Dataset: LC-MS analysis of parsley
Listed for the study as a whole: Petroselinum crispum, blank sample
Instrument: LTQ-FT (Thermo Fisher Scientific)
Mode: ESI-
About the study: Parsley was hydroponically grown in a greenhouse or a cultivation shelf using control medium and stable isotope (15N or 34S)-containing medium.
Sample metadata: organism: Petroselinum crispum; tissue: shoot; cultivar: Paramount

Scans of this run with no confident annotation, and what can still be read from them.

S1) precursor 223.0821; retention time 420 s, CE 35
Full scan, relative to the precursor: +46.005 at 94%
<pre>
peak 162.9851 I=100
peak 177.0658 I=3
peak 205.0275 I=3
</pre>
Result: Tentative composition C8H15O7-. A better scan would help confirm this. Some main peaks are unassigned, so the spectrum may be mixed.

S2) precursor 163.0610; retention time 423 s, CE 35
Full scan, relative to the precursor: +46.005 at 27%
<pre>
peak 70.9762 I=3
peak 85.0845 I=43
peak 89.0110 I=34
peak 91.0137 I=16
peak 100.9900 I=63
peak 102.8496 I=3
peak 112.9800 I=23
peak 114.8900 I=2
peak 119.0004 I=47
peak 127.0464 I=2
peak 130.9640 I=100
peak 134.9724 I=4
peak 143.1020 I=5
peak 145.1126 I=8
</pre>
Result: Tentative composition C6H11O5-. Some main peaks are unassigned, so the spectrum may be mixed.

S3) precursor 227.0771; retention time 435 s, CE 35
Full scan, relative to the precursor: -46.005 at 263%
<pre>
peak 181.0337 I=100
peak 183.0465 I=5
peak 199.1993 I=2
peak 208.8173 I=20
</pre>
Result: Tentative composition C7H15O8-. A better scan would help confirm this.
